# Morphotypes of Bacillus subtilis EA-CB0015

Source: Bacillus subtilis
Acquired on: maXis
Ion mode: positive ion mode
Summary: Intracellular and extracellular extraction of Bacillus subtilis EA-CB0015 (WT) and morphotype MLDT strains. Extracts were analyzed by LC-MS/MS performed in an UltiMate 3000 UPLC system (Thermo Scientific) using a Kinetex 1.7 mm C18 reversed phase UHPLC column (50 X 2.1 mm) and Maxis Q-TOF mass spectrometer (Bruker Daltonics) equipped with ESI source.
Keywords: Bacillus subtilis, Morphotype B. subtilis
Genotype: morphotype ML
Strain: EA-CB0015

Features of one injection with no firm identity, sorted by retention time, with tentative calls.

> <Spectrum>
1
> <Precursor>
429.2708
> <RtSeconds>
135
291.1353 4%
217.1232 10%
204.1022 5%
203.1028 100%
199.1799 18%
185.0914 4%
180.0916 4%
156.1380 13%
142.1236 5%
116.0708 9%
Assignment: Likely formula C20H36N4O6 ([M+H]+, ion C20H37N4O6+). This scan alone may not settle the call.
Assigned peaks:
116.0708 = C5H10NO2+
142.1236 = C8H16NO+
156.1380 = C9H18NO+
185.0914 = C8H13N2O3+
199.1799 = C11H23N2O+
203.1028 = C8H15N2O4+
204.1022 = C12H14NO2+
217.1232 = C14H17O2+

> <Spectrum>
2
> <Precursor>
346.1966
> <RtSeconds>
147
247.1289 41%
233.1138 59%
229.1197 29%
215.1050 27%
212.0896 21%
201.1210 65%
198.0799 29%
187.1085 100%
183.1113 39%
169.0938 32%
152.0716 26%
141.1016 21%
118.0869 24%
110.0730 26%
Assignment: Ion formula probably C15H28N3O6+.
Assigned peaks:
118.0869 = C5H12NO2+
141.1016 = C7H13N2O+
152.0716 = C8H10NO2+ (C7H18N2O4 lost)
187.1085 = C8H15N2O3+ (C7H13NO3 lost)
212.0896 = C5H14N3O6+ (C10H14 lost)
215.1050 = C9H15N2O4+ (C6H13NO2 lost)
229.1197 = C10H17N2O4+ (C5H11NO2 lost)
233.1138 = C9H17N2O5+ (C6H11NO lost)
247.1289 = C10H19N2O5+ (C5H9NO lost)
Candidates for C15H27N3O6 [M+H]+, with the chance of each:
Leu-Asp-Val, CC(C)CC(N)C(=O)NC(CC(=O)O)C(=O)NC(C(=O)O)C(C)C (0.20)
Val-Asp-Ile, CCC(C)C(NC(=O)C(CC(=O)O)NC(=O)C(N)C(C)C)C(=O)O (0.06)
Val-Asp-Leu, CC(C)CC(NC(=O)C(CC(=O)O)NC(=O)C(N)C(C)C)C(=O)O (0.05)
Ile-Asp-Val, CCC(C)C(N)C(=O)NC(CC(=O)O)C(=O)NC(C(=O)O)C(C)C (0.04)
none of these (0.65)

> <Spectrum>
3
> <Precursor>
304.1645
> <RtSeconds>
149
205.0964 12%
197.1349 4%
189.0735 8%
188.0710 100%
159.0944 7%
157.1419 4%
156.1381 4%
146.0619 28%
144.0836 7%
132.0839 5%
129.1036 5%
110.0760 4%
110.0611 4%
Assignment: Tentatively Val-trp, CC(C)C(N)C(=O)NC(Cc1c[nH]c2ccccc12)C(=O)O or a related isomer (C16H21N3O3, [M+H]+). Likely class: Carboxylic acids and derivatives.
Assigned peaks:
110.0611 = C6H8NO+ (C10H14N2O2 lost)
129.1036 = C6H13N2O+ (C10H9NO2 lost)
146.0619 = C9H8NO+ (C7H14N2O2 lost)
156.1381 = C9H18NO+ (C7H4N2O2 lost)
188.0710 = C11H10NO2+ (C5H12N2O lost)
205.0964 = C11H13N2O2+ (C5H9NO lost)
Candidates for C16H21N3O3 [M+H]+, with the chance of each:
Val-trp, CC(C)C(N)C(=O)NC(Cc1c[nH]c2ccccc12)C(=O)O (0.59)
2-(2-aminopentanoylamino)-3-(1H-indol-3-yl)propanoic acid, CCCC(N)C(=O)NC(Cc1c[nH]c2ccccc12)C(=O)O (0.07)
tryptophylvaline, CC(C)C(NC(=O)C(N)Cc1c[nH]c2ccccc12)C(=O)O (0.04)
none of these (0.30)

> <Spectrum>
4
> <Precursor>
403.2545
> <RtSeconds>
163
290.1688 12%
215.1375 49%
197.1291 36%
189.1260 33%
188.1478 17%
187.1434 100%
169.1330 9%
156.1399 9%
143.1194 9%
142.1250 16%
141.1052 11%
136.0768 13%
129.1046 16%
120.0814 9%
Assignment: Ion formula probably C18H35N4O6+.
Assigned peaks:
120.0814 = C8H10N+
136.0768 = C8H10NO+
143.1194 = C7H15N2O+
156.1399 = C9H18NO+
169.1330 = C9H17N2O+
187.1434 = C9H19N2O2+
197.1291 = C10H17N2O2+

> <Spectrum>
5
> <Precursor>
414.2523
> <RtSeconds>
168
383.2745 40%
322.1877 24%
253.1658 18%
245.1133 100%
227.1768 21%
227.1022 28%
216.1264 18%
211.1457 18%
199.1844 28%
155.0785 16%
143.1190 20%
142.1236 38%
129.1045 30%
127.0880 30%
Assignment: Low-mass fragments fit 127.0880 C6H11N2O+.

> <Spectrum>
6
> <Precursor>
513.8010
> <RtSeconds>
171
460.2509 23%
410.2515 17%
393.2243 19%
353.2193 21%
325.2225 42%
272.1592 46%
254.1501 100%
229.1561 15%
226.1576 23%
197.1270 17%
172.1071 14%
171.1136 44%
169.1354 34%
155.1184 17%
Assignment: Low-mass fragments fit 169.1354 C9H17N2O+.

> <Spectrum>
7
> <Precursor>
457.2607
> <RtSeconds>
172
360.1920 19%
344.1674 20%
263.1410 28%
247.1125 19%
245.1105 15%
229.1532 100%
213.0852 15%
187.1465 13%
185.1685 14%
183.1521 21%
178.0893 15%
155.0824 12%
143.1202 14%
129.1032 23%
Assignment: Ion formula probably C21H37N4O7+. The call may need more than this one scan.
Assigned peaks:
129.1032 = C6H13N2O+
155.0824 = C7H11N2O2+
229.1532 = C11H21N2O3+
245.1105 = C5H17N4O7+
247.1125 = C18H15O+
263.1410 = C14H19N2O3+ (C7H18N2O4 lost)
360.1920 = C19H26N3O4+ (C2H11NO3 lost)

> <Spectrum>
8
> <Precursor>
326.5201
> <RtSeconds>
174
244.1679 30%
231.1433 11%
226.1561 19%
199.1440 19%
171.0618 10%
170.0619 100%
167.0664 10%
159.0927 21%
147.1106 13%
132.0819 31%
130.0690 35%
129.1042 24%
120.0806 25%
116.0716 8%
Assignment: Low-mass fragments fit 116.0716 C5H10NO2+.

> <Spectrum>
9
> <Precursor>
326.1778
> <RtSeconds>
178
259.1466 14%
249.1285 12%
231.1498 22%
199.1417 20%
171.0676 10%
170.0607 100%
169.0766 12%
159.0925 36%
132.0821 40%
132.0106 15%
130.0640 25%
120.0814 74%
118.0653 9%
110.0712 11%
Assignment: Low-mass fragments fit 132.0821 C9H10N+, 120.0814 C8H10N+, 118.0653 C8H8N+.

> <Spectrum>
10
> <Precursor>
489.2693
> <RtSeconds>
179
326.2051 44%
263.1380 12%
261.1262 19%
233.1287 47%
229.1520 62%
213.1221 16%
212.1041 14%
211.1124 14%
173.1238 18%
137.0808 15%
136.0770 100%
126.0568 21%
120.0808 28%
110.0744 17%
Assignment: Likely formula C25H36N4O6 ([M+H]+, ion C25H37N4O6+). This scan alone may not settle the call.
Assigned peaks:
120.0808 = C8H10N+
136.0770 = C8H10NO+
211.1124 = C15H15O+
212.1041 = C9H14N3O3+
213.1221 = C10H17N2O3+
233.1287 = C13H17N2O2+

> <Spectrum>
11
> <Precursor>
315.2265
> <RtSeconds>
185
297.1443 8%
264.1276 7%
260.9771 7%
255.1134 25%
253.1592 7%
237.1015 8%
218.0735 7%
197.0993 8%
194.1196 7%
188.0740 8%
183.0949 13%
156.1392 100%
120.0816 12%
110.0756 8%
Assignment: Ion formula probably C16H31N2O4+. This scan alone may not settle the call.
Assigned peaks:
120.0816 = C8H10N+ (C8H21NO4 lost)
156.1392 = C9H18NO+ (C7H13NO3 lost)

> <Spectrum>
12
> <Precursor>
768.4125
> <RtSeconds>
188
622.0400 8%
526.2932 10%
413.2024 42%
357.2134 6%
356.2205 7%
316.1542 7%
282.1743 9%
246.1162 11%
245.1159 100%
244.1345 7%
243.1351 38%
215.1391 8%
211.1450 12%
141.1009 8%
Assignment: Ion formula probably C35H58N7O12+.
Assigned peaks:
211.1450 = C11H19N2O2+
215.1391 = C10H19N2O3+
244.1345 = C15H18NO2+

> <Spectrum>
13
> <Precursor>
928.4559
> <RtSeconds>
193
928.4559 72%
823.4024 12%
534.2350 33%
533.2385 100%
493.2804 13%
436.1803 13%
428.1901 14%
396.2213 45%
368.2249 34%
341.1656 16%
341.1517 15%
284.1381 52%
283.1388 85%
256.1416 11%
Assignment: Ion formula probably C42H62N11O13+.

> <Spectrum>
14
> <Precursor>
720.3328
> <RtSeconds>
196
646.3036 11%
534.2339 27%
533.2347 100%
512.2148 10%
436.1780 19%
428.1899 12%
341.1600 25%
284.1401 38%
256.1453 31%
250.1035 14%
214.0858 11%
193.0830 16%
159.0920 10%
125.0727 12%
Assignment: Low-mass fragments fit 125.0727 C6H9N2O+.

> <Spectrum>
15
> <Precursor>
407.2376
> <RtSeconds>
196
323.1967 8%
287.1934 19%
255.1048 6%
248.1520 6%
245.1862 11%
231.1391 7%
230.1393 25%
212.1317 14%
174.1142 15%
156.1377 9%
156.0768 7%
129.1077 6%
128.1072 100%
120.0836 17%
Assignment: Likely formula C18H34N2O8 ([M+H]+, ion C18H35N2O8+). This scan alone may not settle the call.
Assigned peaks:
128.1072 = C7H14NO+
156.1377 = C9H18NO+
174.1142 = C8H16NO3+
230.1393 = C11H20NO4+ (C7H15NO4 lost)
231.1391 = C15H19O2+ (C3H16N2O6 lost)
245.1862 = C12H25N2O3+ (C6H10O5 lost)
248.1520 = C11H22NO5+ (C7H13NO3 lost)
323.1967 = C17H27N2O4+ (CH8O4 lost)

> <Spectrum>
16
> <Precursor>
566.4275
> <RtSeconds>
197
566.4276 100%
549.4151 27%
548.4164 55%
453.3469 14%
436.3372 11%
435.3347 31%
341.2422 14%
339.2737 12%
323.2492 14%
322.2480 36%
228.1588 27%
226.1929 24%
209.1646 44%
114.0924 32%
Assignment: Tentatively O=C1CCCCCNC(=O)CCCCCNC(=O)CCCCCNC(=O)CCCCCNC(=O)CCCCCN1 (C30H55N5O5, [M+H]+).
Assigned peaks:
114.0924 = C6H12NO+
209.1646 = C12H21N2O+
226.1929 = C12H24N3O+
339.2737 = C18H35N4O2+
341.2422 = C18H33N2O4+
548.4164 = C30H54N5O4+ (H2O lost)
566.4276 = C30H56N5O5+ (precursor)
Candidates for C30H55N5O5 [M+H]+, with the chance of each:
O=C1CCCCCNC(=O)CCCCCNC(=O)CCCCCNC(=O)CCCCCNC(=O)CCCCCN1 (0.55)
none of these (0.45)

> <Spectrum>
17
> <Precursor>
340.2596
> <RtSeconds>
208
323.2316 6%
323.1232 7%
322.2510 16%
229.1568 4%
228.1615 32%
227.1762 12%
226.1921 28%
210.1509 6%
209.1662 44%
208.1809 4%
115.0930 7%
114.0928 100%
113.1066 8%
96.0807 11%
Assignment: Tentatively O=C1CCCCCNC(=O)CCCCCNC(=O)CCCCCN1 (C18H33N3O3, [M+H]+).
Assigned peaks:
96.0807 = C6H10N+
113.1066 = C6H13N2+
114.0928 = C6H12NO+
208.1809 = C12H22N3+ (C6H12O3 lost)
209.1662 = C12H21N2O+ (C6H13NO2 lost)
210.1509 = C12H20NO2+ (C6H14N2O lost)
226.1921 = C12H24N3O+ (C6H10O2 lost)
227.1762 = C12H23N2O2+ (C6H11NO lost)
228.1615 = C12H22NO3+ (C6H12N2 lost)
229.1568 = C11H21N2O3+ (C7H13N lost)
322.2510 = C18H32N3O2+ (H2O lost)
323.2316 = C18H31N2O3+ (NH3 lost)
Candidates, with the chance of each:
O=C1CCCCCNC(=O)CCCCCNC(=O)CCCCCN1 as [M+H]+ (0.67)
6-[6-(6-aminohexanoylamino)hexanoylamino]hexanoic acid, NCCCCCC(=O)NCCCCCC(=O)NCCCCCC(=O)O as [M+H-H2O]+ (0.05)
none of these (0.28)

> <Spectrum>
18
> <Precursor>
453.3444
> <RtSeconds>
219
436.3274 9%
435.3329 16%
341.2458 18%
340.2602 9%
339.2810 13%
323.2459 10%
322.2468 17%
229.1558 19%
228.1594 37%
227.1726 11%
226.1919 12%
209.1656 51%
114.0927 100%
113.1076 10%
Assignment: Composition C24H45N4O4+; not identified further. Likely class: Lactams. This scan alone may not settle the call.
Assigned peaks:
113.1076 = C6H13N2+
114.0927 = C6H12NO+
209.1656 = C12H21N2O+
226.1919 = C12H24N3O+
228.1594 = C12H22NO3+
229.1558 = C11H21N2O3+
323.2459 = C17H31N4O2+ (C7H14O2 lost)
339.2810 = C23H35N2+ (CH10N2O4 lost)
340.2602 = C18H34N3O3+ (C6H11NO lost)
435.3329 = C24H43N4O3+ (H2O lost)

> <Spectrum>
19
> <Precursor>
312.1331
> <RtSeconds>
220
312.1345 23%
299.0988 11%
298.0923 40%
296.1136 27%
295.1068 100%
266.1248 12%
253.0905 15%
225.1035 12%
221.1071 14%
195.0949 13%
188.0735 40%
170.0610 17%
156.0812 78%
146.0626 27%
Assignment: Ion formula probably C17H18N3O3+.
Assigned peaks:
156.0812 = C11H10N+ (C6H8N2O3 lost)
170.0610 = C11H8NO+ (C6H10N2O2 lost)
221.1071 = C15H13N2+ (C2H5NO3 lost)
225.1035 = C14H13N2O+ (C3H5NO2 lost)
295.1068 = C17H15N2O3+ (NH3 lost)
312.1345 = C17H18N3O3+ (precursor)

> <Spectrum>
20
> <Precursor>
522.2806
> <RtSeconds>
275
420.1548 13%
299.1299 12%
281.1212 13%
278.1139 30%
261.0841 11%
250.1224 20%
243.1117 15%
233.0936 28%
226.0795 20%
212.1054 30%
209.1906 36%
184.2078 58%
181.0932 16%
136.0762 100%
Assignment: Candidate ion formulas, none certain: C24H45NO9P+, score 0.24.

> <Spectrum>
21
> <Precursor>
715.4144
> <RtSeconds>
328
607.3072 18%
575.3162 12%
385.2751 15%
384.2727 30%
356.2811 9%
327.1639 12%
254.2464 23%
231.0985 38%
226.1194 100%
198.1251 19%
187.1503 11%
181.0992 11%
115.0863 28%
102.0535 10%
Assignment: Low-mass fragments fit 115.0863 C5H11N2O+.

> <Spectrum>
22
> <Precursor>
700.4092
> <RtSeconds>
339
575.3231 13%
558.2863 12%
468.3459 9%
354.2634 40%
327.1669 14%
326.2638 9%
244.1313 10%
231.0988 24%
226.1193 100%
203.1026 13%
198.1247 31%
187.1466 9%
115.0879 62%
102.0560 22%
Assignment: Low-mass fragments fit 115.0879 C5H11N2O+, 102.0560 C4H8NO2+.

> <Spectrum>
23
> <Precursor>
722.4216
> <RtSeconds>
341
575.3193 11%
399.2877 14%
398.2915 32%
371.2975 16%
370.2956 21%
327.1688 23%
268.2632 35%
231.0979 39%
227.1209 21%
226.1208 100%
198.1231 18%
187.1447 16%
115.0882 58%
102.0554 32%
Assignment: Low-mass fragments fit 115.0882 C5H11N2O+, 102.0554 C4H8NO2+.

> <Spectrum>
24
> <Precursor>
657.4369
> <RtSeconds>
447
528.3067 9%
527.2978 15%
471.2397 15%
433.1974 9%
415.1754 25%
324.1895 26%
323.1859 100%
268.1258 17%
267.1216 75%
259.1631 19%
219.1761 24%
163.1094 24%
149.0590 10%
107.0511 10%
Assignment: Tentatively CC(C)(C)c1cc(CCC(=O)OCC(CO)(CO)COC(=O)CCc2cc(C(C)(C)C)c(O)c(C(C)(C)C)c2)cc(C(C)(C)C)c1O (C39H60O8, [M+H]+). Likely class: Benzene and substituted derivatives.
Assigned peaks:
149.0590 = C9H9O2+
219.1761 = C15H23O+
267.1216 = C14H19O5+
323.1859 = C18H27O5+
415.1754 = C23H27O7+
471.2397 = C27H35O7+ (C12H26O lost)
527.2978 = C31H43O7+ (C8H18O lost)
Candidates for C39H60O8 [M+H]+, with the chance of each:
CC(C)(C)c1cc(CCC(=O)OCC(CO)(CO)COC(=O)CCc2cc(C(C)(C)C)c(O)c(C(C)(C)C)c2)cc(C(C)(C)C)c1O (0.61)
CC(C)(C)c1cc(CCC(=O)OCC(C)(COC(=O)CCc2cc(C(C)(C)C)c(O)c(C(C)(C)C)c2)C(O)O)cc(C(C)(C)C)c1O (0.07)
none of these (0.32)

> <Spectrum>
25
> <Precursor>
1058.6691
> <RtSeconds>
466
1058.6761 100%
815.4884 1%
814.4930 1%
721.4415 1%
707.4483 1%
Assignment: Likely formula C53H93N7O13 ([M+Na]+, ion C53H93N7NaO13+).
Candidates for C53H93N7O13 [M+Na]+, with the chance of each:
Surfactin C, CC(C)CCCCCCCCCC1CC(O)=NC(CCC(=O)O)C(O)=NC(CC(C)C)C(O)=NC(CC(C)C)C(O)=NC(C(C)C)C(O)=NC(CC(=O)O)C(O)=NC(CC(C)C)C(O)=NC(CC(C)C)C(=O)O1 (0.30)
none of these (0.70)

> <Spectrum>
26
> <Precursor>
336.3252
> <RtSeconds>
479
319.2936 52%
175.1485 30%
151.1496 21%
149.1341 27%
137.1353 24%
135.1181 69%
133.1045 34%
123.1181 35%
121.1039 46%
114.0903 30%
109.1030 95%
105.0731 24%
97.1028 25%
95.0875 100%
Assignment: Ion formula probably C22H42NO+. Some main peaks are unassigned, so the spectrum may be mixed.

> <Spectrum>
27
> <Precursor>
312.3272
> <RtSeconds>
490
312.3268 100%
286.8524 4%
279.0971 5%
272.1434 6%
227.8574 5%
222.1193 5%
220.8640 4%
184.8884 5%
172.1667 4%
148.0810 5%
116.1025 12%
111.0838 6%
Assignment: Ion formula probably C20H42NO+. This scan alone may not settle the call.

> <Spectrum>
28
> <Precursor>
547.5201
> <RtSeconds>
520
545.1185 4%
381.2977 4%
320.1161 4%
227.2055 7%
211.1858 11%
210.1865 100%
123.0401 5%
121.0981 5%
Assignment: Candidate ion formulas, none certain: C35H67N2O2+, score 0.20.
